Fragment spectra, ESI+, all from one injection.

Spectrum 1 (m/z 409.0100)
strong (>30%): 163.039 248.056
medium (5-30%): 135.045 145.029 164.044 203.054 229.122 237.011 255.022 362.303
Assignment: Candidate ion formulas, none certain: C14H11N4O7P2+, score 0.09. Observed at 101 s.

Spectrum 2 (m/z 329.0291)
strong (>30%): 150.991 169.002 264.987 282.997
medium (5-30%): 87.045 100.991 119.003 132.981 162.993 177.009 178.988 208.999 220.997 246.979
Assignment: Probably not a sample metabolite as such: calcium adduct ion, CaC10H13N2O8+. Observed at 101 s.

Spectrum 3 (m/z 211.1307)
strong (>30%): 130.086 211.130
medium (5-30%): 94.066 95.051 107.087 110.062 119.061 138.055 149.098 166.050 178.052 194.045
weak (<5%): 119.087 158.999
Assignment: No confident match or formula. Observed at 105 s.

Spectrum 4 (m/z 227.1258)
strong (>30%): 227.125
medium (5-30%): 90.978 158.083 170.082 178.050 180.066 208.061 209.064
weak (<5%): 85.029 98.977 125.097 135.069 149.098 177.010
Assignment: Ion formula probably C10H20NaO4+. This spectrum alone may not be enough to confirm it. Observed at 106 s.

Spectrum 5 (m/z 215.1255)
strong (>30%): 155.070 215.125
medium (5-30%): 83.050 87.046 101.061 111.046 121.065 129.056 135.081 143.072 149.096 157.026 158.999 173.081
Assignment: Not annotated. Observed at 110 s.

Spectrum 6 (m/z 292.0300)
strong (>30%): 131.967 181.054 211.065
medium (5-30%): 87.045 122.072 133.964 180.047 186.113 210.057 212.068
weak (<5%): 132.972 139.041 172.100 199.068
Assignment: Low-mass fragments fit 87.045 C4H7O2+. Observed at 124 s.

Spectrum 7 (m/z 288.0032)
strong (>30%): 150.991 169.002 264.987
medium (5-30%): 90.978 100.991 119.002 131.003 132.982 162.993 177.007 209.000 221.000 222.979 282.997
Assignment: Probably not a sample metabolite as such: calcium adduct ion, CaC9H9N2O5Na+. Observed at 127 s.

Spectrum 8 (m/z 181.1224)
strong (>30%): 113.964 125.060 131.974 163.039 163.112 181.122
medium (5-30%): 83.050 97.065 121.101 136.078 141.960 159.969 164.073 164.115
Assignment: Composition C11H17O2+; not identified further. A better scan would help confirm this. Some main peaks are unassigned, so the spectrum may be mixed. Observed at 134 s.

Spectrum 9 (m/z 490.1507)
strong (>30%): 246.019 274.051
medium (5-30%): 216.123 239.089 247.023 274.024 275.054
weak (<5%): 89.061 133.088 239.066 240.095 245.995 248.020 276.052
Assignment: Unassigned. Observed at 145 s.

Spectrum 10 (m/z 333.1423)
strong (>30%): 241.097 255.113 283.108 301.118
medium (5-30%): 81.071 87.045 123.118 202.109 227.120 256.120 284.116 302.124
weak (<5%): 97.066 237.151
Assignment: Mass differences fit CH4O to 301.118. Low-mass fragments fit 123.118 C9H15+. Observed at 190 s.

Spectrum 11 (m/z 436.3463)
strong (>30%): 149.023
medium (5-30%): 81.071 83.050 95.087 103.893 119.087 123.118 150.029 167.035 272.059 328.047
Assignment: Low-mass fragments fit 119.087 C9H11+. Candidate ion formulas, none certain: C23H50NO4S+, score 0.17. Observed at 234 s.

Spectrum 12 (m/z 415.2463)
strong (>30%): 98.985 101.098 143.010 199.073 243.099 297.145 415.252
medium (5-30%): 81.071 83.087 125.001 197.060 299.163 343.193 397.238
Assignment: Tentatively bis(2-butoxyethyl) 2-(3-hydroxybutoxy)ethyl phosphate, CCCCOCCOP(=O)(OCCOCCCC)OCCOCCC(C)O (C18H39O8P, [M+H]+). Likely class: Organic phosphoric acids and derivatives. Observed at 271 s.
Peak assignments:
299.163 C12H28O6P+ (loss of C6H12O2)
243.099 C8H20O6P+ (loss of C10H20O2)
199.073 C6H16O5P+
143.010 C2H8O5P+
125.001 C2H6O4P+
98.985 H4O4P+
81.071 C6H9+
Structure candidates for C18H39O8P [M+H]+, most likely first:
bis(2-butoxyethyl) 2-(3-hydroxybutoxy)ethyl phosphate, CCCCOCCOP(=O)(OCCOCCCC)OCCOCCC(C)O: 57%
bis(2-butoxyethyl) 2-(4-hydroxybutoxy)ethyl phosphate, CCCCOCCOP(=O)(OCCOCCCC)OCCOCCCCO: 10%
bis(2-butoxyethyl) 2-(1-hydroxybutoxy)ethyl phosphate, CCCCOCCOP(=O)(OCCOCCCC)OCCOC(O)CCC: 5%
bis(2-butoxyethyl) 2-(2-hydroxybutoxy)ethyl phosphate, CCCCOCCOP(=O)(OCCOCCCC)OCCOCC(O)CC (in silico): 4%
not listed: 24%

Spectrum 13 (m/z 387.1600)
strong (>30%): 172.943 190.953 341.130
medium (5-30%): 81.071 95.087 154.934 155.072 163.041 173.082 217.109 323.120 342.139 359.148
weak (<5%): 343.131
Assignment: Mass differences fit CH3NO to 342.139. Low-mass fragments fit 95.087 C7H11+, 81.071 C6H9+. Observed at 301 s.

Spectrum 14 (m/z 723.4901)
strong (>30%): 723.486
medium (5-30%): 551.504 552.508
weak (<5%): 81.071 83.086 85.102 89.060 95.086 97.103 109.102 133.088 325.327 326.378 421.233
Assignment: Tentatively CCCCCCCCCCCOCCOCCOCCOCCOCCOCCOCCOCCOCCOCCOCCOCCO or a related isomer (C35H72O13, [M+Na]+). Likely class: Organooxygen compounds. This ion alone may not settle the call. Observed at 321 s.
Peak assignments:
723.486 precursor
109.102 C8H13+
95.086 C7H11+
89.060 C4H9O2+
85.102 C6H13+
83.086 C6H11+
81.071 C6H9+

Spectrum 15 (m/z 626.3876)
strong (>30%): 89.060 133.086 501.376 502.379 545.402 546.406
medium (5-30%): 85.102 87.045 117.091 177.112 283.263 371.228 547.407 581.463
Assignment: Low-mass fragments fit 89.060 C4H9O2+, 87.045 C4H7O2+, 85.102 C6H13+. Observed at 351 s.

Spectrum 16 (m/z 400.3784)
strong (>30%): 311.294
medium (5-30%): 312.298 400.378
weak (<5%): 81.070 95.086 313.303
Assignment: Tentatively 2-hydroxyethyl-dimethyl-(2-octadecanoyloxyethyl)azanium, CCCCCCCCCCCCCCCCCC(=O)OCC[N+](C)(C)CCO or a related isomer (C24H50NO3, [M]+). Observed at 357 s.
Peak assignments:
400.378 precursor
311.294 C20H39O2+ (loss of C4H11NO)
Structure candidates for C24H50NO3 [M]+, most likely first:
2-hydroxyethyl-dimethyl-(2-octadecanoyloxyethyl)azanium, CCCCCCCCCCCCCCCCCC(=O)OCC[N+](C)(C)CCO: 59%
not listed: 41%

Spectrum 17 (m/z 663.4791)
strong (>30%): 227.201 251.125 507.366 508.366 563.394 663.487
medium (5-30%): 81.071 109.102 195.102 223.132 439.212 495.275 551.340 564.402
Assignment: Low-mass fragments fit 109.102 C8H13+, 81.071 C6H9+. Observed at 389 s.

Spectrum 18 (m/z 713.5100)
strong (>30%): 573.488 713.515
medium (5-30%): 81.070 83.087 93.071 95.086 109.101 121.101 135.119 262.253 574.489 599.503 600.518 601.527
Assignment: Low-mass fragments fit 121.101 C9H13+, 109.101 C8H13+, 95.086 C7H11+, 93.071 C7H9+, 81.070 C6H9+. Observed at 391 s.

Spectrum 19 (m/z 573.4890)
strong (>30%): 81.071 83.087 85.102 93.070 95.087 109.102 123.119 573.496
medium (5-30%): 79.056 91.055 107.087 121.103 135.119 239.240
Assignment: Low-mass fragments fit 109.102 C8H13+, 93.070 C7H9+, 91.055 C7H7+, 85.102 C6H13+, 81.071 C6H9+. Observed at 394 s.

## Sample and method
Species: Zea mays
Instrument: Q-Exactive
Method: Q-Exactive LC-MS/MS
Health: infected
Data set: 3D-Maize I
Keywords: Maize, Metabolomics, LC-MS/MS
Repository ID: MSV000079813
